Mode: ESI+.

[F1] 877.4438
#1 (454.2297 | 100)
#2 (721.3513 | 81) (C32H49N8O11+)
#3 (187.1078 | 68) (C8H15N2O3+)
#4 (171.0767 | 55) (C7H11N2O3+)
#5 (127.0867 | 49) (C6H11N2O+)
#6 (877.4420 | 47) (C39H61N10O13+ precursor)
#7 (357.1768 | 42)
#8 (155.0816 | 41) (C7H11N2O2+)
#9 (268.1300 | 37)
#10 (86.0601 | 34) (C4H8NO+)
Tentative composition C39H61N10O13+. RT 1.8 min.

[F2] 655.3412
#1 (357.1771 | 100)
#2 (485.2356 | 74) (C20H33N6O8+)
#3 (260.1241 | 55) (C10H18N3O5+)
#4 (171.0765 | 38) (C7H11N2O3+)
#5 (155.0815 | 33) (C7H11N2O2+)
#6 (127.0866 | 32) (C6H11N2O+)
#7 (86.0602 | 24) (C4H8NO+)
#8 (414.1983 | 20) (C17H28N5O7+)
#9 (655.3411 | 20) (C28H47N8O10+ precursor)
#10 (315.1661 | 19)
Tentative composition C28H47N8O10+. RT 1.8 min.

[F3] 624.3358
#1 (454.2298 | 100) (C20H32N5O7+)
#2 (187.1078 | 52) (C8H15N2O3+)
#3 (357.1772 | 30) (C15H25N4O6+)
#4 (624.3361 | 28) (C28H46N7O9+ precursor)
#5 (127.0867 | 21) (C6H11N2O+)
#6 (155.0816 | 19) (C7H11N2O2+)
#7 (268.1292 | 12) (C12H18N3O4+)
#8 (244.1293 | 10) (C10H18N3O4+)
#9 (511.2516 | 9) (C22H35N6O8+)
#10 (171.0764 | 9) (C7H11N2O3+)
Likely formula C28H45N7O9 ([M+H]+, ion C28H46N7O9+). RT 1.8 min.

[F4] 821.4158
#1 (270.1447 | 100) (C12H20N3O4+)
#2 (821.4164 | 79) (C36H57N10O12+ precursor)
#3 (173.0921 | 78) (C7H13N2O3+)
#4 (155.0816 | 66) (C7H11N2O2+)
#5 (127.0867 | 61) (C6H11N2O+)
#6 (169.1336 | 24) (C9H17N2O+)
#7 (224.1031 | 21) (C10H14N3O3+)
#8 (568.2731 | 16) (C24H38N7O9+)
#9 (511.2506 | 14)
#10 (242.1138 | 13) (C10H16N3O4+)
Tentative composition C36H57N10O12+. RT 1.8 min.

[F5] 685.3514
#1 (155.0815 | 100) (C7H11N2O2+)
#2 (373.1721 | 100)
#3 (430.1935 | 96) (C17H28N5O8+)
#4 (127.0866 | 88) (C6H11N2O+)
#5 (227.1028 | 79) (C10H15N2O4+)
#6 (284.1239 | 67) (C12H18N3O5+)
#7 (529.2616 | 54) (C22H37N6O9+)
#8 (199.1077 | 51) (C9H15N2O3+)
#9 (515.2461 | 51) (C21H35N6O9+)
#10 (129.1022 | 37) (C6H13N2O+)
Tentative composition C29H49N8O11+. RT 1.8 min.

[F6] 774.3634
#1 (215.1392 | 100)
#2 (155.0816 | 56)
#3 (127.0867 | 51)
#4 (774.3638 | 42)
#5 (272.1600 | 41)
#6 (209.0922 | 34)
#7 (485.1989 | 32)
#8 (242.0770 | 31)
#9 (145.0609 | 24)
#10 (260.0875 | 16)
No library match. No confident formula. Fragments with one fitting formula: 155.0816 C7H11N2O2+, 145.0609 C5H9N2O3+, 127.0867 C6H11N2O+. RT 1.8 min.

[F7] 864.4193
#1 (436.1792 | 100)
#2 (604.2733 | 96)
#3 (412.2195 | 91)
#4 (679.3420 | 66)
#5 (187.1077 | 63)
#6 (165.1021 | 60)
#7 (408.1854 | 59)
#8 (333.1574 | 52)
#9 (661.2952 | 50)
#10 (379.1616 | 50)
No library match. No confident formula. Fragments with one fitting formula: 165.1021 C9H13N2O+. RT 1.8 min.

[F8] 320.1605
#1 (173.0922 | 100) (C7H13N2O3+)
#2 (120.0809 | 35) (C8H10N+)
#3 (320.1602 | 14) (C16H22N3O4+ precursor)
#4 (217.1337 | 12) (C13H17N2O+)
#5 (245.1285 | 8) (C14H17N2O2+ (C2H5NO2 lost))
[M+H]+ of C16H21N3O4; probably Phe-Pro-Gly, NC(Cc1ccccc1)C(=O)N1CCCC1C(=O)NCC(=O)O or a near isomer. Class: Carboxylic acids and derivatives. RT 1.8 min.
Possible structures for C16H21N3O4 [M+H]+ (probability): Phe-Pro-Gly, NC(Cc1ccccc1)C(=O)N1CCCC1C(=O)NCC(=O)O: 0.81; none of these: 0.19

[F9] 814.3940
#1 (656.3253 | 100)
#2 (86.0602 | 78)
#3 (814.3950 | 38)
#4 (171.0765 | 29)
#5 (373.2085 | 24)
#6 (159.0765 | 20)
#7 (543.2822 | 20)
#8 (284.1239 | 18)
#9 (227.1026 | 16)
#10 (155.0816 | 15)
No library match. No confident formula. Fragments with one fitting formula: 171.0765 C7H11N2O3+, 159.0765 C6H11N2O3+, 155.0816 C7H11N2O2+, 86.0602 C4H8NO+. RT 1.9 min.

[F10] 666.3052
#1 (480.2434 | 100)
#2 (155.0815 | 72) (C7H11N2O2+)
#3 (183.1496 | 41) (C10H19N2O+)
#4 (127.0866 | 27) (C6H11N2O+)
#5 (86.0602 | 23) (C4H8NO+)
#6 (423.2261 | 21)
#7 (264.1681 | 20) (C12H23N3NaO2+)
#8 (184.1527 | 19)
#9 (156.0853 | 16)
#10 (189.0868 | 14)
Likely formula C27H45N7O11 ([M+Na]+, ion C27H45N7NaO11+). Another ion of the same compound would help confirm this. RT 1.9 min.

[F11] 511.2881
#1 (229.1549 | 100) (C11H21N2O3+)
#2 (127.0866 | 70) (C6H11N2O+)
#3 (155.0816 | 64) (C7H11N2O2+)
#4 (511.2879 | 59) (C23H39N6O7+ precursor)
#5 (286.1760 | 30) (C13H24N3O4+)
#6 (283.1400 | 16) (C12H19N4O4+)
#7 (208.1083 | 15) (C10H14N3O2+)
#8 (226.1188 | 14) (C10H16N3O3+)
#9 (212.1032 | 8) (C9H14N3O3+)
#10 (255.1452 | 7) (C11H19N4O3+)
Likely formula C23H38N6O7 ([M+H]+, ion C23H39N6O7+). RT 1.9 min.

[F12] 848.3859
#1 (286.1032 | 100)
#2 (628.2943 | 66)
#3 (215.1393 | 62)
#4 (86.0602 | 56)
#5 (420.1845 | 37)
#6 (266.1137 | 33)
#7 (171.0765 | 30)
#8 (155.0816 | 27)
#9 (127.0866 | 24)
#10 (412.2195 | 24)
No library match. No confident formula. Fragments with one fitting formula: 171.0765 C7H11N2O3+, 155.0816 C7H11N2O2+, 127.0866 C6H11N2O+, 86.0602 C4H8NO+. RT 1.9 min.

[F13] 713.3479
#1 (302.1344 | 100) (C12H20N3O6+)
#2 (155.0815 | 49) (C7H11N2O2+)
#3 (713.3524 | 44) (C30H49N8O12+ precursor)
#4 (195.1493 | 41) (C11H19N2O+)
#5 (384.2243 | 36)
#6 (412.2192 | 34)
#7 (127.0867 | 33) (C6H11N2O+)
#8 (224.1031 | 28) (C10H14N3O3+)
#9 (394.2111 | 24)
#10 (223.1448 | 16) (C12H19N2O2+)
Tentative composition C30H49N8O12+. RT 1.9 min.

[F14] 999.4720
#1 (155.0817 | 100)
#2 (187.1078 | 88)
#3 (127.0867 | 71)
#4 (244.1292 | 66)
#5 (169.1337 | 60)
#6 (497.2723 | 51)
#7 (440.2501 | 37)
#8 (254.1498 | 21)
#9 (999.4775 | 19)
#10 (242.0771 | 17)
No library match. No confident formula. Fragments with one fitting formula: 169.1337 C9H17N2O+, 155.0817 C7H11N2O2+, 127.0867 C6H11N2O+. RT 2.0 min.

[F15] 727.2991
#1 (727.3017 | 100) (C31H44N8NaO11+ precursor)
#2 (656.2653 | 27)
#3 (440.1907 | 14)
#4 (599.2432 | 7)
#5 (293.1226 | 4)
#6 (171.0769 | 3) (C7H11N2O3+)
#7 (155.0817 | 3) (C7H11N2O2+)
#8 (528.2048 | 2)
#9 (215.1390 | 2) (C10H19N2O3+)
#10 (86.0601 | 2) (C4H8NO+)
Likely formula C31H44N8O11 ([M+Na]+, ion C31H44N8NaO11+). RT 2.0 min.

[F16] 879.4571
#1 (454.2294 | 100)
#2 (187.1076 | 71) (C8H15N2O3+)
#3 (127.0865 | 54) (C6H11N2O+)
#4 (155.0815 | 47) (C7H11N2O2+)
#5 (357.1769 | 41)
#6 (879.4573 | 35) (C39H63N10O13+ precursor)
#7 (183.1491 | 35) (C10H19N2O+)
#8 (511.2507 | 33)
#9 (268.1290 | 15) (C12H18N3O4+)
#10 (244.1291 | 13) (C10H18N3O4+)
Tentative composition C39H63N10O13+. RT 2.0 min.

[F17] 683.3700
#1 (513.2667 | 100) (C22H37N6O8+)
#2 (169.1335 | 66) (C9H17N2O+)
#3 (171.0764 | 41) (C7H11N2O3+)
#4 (339.2028 | 37)
#5 (155.0815 | 31) (C7H11N2O2+)
#6 (229.1547 | 31) (C11H21N2O3+)
#7 (127.0866 | 24) (C6H11N2O+)
#8 (367.1975 | 24)
#9 (683.3731 | 24) (C30H51N8O10+ precursor)
#10 (197.1283 | 23) (C10H17N2O2+)
Tentative composition C30H51N8O10+. RT 2.0 min.

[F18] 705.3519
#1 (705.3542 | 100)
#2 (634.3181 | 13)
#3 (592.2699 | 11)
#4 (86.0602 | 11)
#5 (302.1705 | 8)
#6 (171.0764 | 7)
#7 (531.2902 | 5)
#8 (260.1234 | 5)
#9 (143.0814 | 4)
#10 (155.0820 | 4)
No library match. No confident formula. Fragments with one fitting formula: 171.0764 C7H11N2O3+, 155.0820 C7H11N2O2+, 143.0814 C6H11N2O2+, 86.0602 C4H8NO+. RT 2.0 min.

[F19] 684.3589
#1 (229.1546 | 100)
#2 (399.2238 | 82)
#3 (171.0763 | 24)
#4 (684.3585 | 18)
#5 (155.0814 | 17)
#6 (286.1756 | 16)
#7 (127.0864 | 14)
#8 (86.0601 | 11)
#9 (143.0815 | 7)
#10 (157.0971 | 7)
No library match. No confident formula. Fragments with one fitting formula: 171.0763 C7H11N2O3+, 157.0971 C7H13N2O2+, 155.0814 C7H11N2O2+, 143.0815 C6H11N2O2+, 127.0864 C6H11N2O+, 86.0601 C4H8NO+. RT 2.0 min.

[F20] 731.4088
#1 (731.4087 | 100) (C35H55N8O9+ precursor)
#2 (414.2345 | 68) (C18H32N5O6+)
#3 (120.0807 | 67) (C8H10N+)
#4 (244.1654 | 48) (C11H22N3O3+)
#5 (226.1550 | 23) (C11H20N3O2+)
#6 (129.1021 | 23) (C6H13N2O+)
#7 (301.1864 | 23) (C13H25N4O4+)
#8 (171.0764 | 20) (C7H11N2O3+)
#9 (147.1127 | 15) (C6H15N2O2+)
#10 (86.0601 | 15) (C4H8NO+)
Likely formula C35H54N8O9 ([M+H]+, ion C35H55N8O9+). RT 2.1 min.

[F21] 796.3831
#1 (515.2458 | 100)
#2 (171.0764 | 57) (C7H11N2O3+)
#3 (169.0972 | 39) (C8H13N2O2+)
#4 (339.1664 | 38)
#5 (345.1770 | 36)
#6 (86.0601 | 34) (C4H8NO+)
#7 (141.1021 | 28) (C7H13N2O+)
#8 (311.1709 | 26)
#9 (268.1291 | 26) (C12H18N3O4+)
#10 (226.1187 | 25) (C10H16N3O3+)
Tentative composition C34H54N9O13+. RT 2.1 min.

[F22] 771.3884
#1 (229.1548 | 100) (C11H21N2O3+)
#2 (399.2239 | 93)
#3 (159.1129 | 26) (C7H15N2O2+)
#4 (171.0766 | 23) (C7H11N2O3+)
#5 (286.1758 | 16) (C13H24N3O4+)
#6 (155.0816 | 15) (C7H11N2O2+)
#7 (771.3889 | 15) (C33H55N8O13+ precursor)
#8 (187.1077 | 12) (C8H15N2O3+)
#9 (127.0867 | 10) (C6H11N2O+)
#10 (86.0601 | 10) (C4H8NO+)
Tentative composition C33H55N8O13+. RT 2.1 min.

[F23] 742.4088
#1 (317.1453 | 100)
#2 (147.0764 | 32) (C5H11N2O3+)
#3 (204.0979 | 19) (C7H14N3O4+)
#4 (398.2764 | 17)
#5 (197.1646 | 14) (C11H21N2O+)
#6 (129.1022 | 14) (C6H13N2O+)
#7 (86.0601 | 13) (C4H8NO+)
#8 (171.0764 | 13) (C7H11N2O3+)
#9 (313.1864 | 12)
#10 (327.2023 | 12)
Tentative composition C32H56N9O11+. RT 2.1 min.

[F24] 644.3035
#1 (472.2191 | 100) (C23H30N5O6+)
#2 (127.0865 | 82) (C6H11N2O+)
#3 (171.0764 | 46) (C7H11N2O3+)
#4 (155.0814 | 45) (C7H11N2O2+)
#5 (173.0921 | 39) (C7H13N2O3+)
#6 (444.2238 | 33)
#7 (86.0601 | 32) (C4H8NO+)
#8 (229.1337 | 27) (C14H17N2O+)
#9 (361.1714 | 20) (C14H25N4O7+)
#10 (644.3016 | 18) (C30H42N7O9+ precursor)
Likely formula C30H41N7O9 ([M+H]+, ion C30H42N7O9+). RT 2.1 min.

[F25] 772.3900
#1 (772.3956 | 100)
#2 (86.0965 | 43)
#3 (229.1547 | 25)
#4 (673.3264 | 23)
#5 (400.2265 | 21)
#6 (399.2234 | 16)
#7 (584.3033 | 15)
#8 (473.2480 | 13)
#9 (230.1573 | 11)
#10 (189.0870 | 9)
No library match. No confident formula. Fragments with one fitting formula: 86.0965 C5H12N+. Often a marker: 86.0965 (leucine or isoleucine immonium); isomers are possible. RT 2.1 min.

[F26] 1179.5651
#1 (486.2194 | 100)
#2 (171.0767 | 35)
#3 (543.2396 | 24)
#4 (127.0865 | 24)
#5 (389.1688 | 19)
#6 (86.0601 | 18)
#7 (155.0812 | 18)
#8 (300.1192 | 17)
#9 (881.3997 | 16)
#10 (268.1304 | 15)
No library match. No confident formula. Fragments with one fitting formula: 171.0767 C7H11N2O3+, 127.0865 C6H11N2O+, 86.0601 C4H8NO+. RT 2.1 min.

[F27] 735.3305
#1 (531.2407 | 100) (C21H35N6O10+)
#2 (171.0764 | 91) (C7H11N2O3+)
#3 (242.1134 | 53) (C10H16N3O4+)
#4 (86.0601 | 44) (C4H8NO+)
#5 (357.1404 | 36)
#6 (143.0815 | 27) (C6H11N2O2+)
#7 (513.2300 | 15) (C21H33N6O9+)
#8 (188.1031 | 13) (C7H14N3O3+)
#9 (226.1186 | 12) (C10H16N3O3+)
#10 (290.1343 | 11) (C11H20N3O6+)
Likely formula C32H46N8O12 ([M+H]+, ion C32H47N8O12+). RT 2.1 min.
Possible structures for C32H46N8O12 [M+H]+ (probability): CC(NC(=O)CNC(=O)C1CC(O)CN1C(=O)C(Cc1ccccc1)NC(=O)CN)C(=O)NC(CC(=O)O)C(=O)NCC(=O)NC(C(=O)O)C(C)C (in silico): 0.14; none of these: 0.86

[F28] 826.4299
#1 (656.3246 | 100) (C28H46N7O11+)
#2 (86.0601 | 58) (C4H8NO+)
#3 (826.4309 | 38) (C36H60N9O13+ precursor)
#4 (171.0764 | 27) (C7H11N2O3+)
#5 (143.0814 | 19) (C6H11N2O2+)
#6 (543.2826 | 18) (C28H39N4O7+)
#7 (284.1242 | 16) (C12H18N3O5+)
#8 (86.0965 | 15) (C5H12N+)
#9 (373.2082 | 15)
#10 (171.1127 | 14) (C8H15N2O2+)
Likely formula C36H59N9O13 ([M+H]+, ion C36H60N9O13+). RT 2.2 min.

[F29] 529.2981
#1 (288.1550 | 100) (C12H22N3O5+)
#2 (86.0601 | 43) (C4H8NO+)
#3 (171.0763 | 32) (C7H11N2O3+)
#4 (86.0965 | 25) (C5H12N+)
#5 (143.0815 | 16) (C6H11N2O2+)
#6 (175.1077 | 7) (C7H15N2O3+)
#7 (189.0868 | 5) (C7H13N2O4+)
#8 (242.1497 | 3)
#9 (155.0814 | 2)
#10 (171.1122 | 2)
Tentative composition C23H41N6O8+. RT 2.2 min.

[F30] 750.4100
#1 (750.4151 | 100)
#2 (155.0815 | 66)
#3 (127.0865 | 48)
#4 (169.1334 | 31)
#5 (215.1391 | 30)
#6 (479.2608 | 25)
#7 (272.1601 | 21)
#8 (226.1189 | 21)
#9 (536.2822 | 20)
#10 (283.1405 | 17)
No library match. No confident formula. Fragments with one fitting formula: 169.1334 C9H17N2O+, 155.0815 C7H11N2O2+, 127.0865 C6H11N2O+. RT 2.2 min.

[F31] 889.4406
#1 (171.0763 | 100) (C7H11N2O3+)
#2 (86.0601 | 49) (C4H8NO+)
#3 (189.0868 | 49) (C7H13N2O4+)
#4 (318.1444 | 43) (C16H20N3O4+)
#5 (260.1238 | 43) (C10H18N3O5+)
#6 (120.0807 | 40) (C8H10N+)
#7 (506.2239 | 28)
#8 (143.0815 | 28) (C6H11N2O2+)
#9 (86.0964 | 22) (C5H12N+)
#10 (188.1028 | 19) (C7H14N3O3+)
Tentative composition C40H61N10O13+. RT 2.2 min.

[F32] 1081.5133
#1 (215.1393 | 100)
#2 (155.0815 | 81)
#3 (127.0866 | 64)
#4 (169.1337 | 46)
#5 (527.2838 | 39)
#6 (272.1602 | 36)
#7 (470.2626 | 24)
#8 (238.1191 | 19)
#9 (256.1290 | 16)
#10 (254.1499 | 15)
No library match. No confident formula. Fragments with one fitting formula: 169.1337 C9H17N2O+, 155.0815 C7H11N2O2+, 127.0866 C6H11N2O+. RT 2.2 min.

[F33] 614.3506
#1 (189.0869 | 100) (C7H13N2O4+)
#2 (398.2762 | 69)
#3 (426.2710 | 52)
#4 (327.2023 | 42)
#5 (129.1021 | 40) (C6H13N2O+)
#6 (313.1863 | 34)
#7 (197.1647 | 33) (C11H21N2O+)
#8 (225.1599 | 28) (C12H21N2O2+)
#9 (86.0601 | 26) (C4H8NO+)
#10 (86.0965 | 25) (C5H12N+)
Likely formula C27H47N7O9 ([M+H]+, ion C27H48N7O9+). RT 2.2 min.

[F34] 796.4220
#1 (127.0867 | 100) (C6H11N2O+)
#2 (155.0815 | 55) (C7H11N2O2+)
#3 (796.4224 | 53) (C35H58N9O12+ precursor)
#4 (183.1493 | 35) (C10H19N2O+)
#5 (171.0764 | 33) (C7H11N2O3+)
#6 (86.0603 | 20) (C4H8NO+)
#7 (268.1297 | 17)
#8 (189.0877 | 13)
#9 (472.2768 | 7)
#10 (143.0814 | 6) (C6H11N2O2+)
Likely formula C35H57N9O12 ([M+H]+, ion C35H58N9O12+). Class: Polypeptides. RT 2.2 min.

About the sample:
Species: Bacillus amyloliquefaciens
Acquired on: Q Exactive
Time: 48 h
Treatment: monoculture
Strain: FZB42
Genotype: wild type
Medium: King's B agar
Dataset: PCL1606-amyloliquefaciens defin
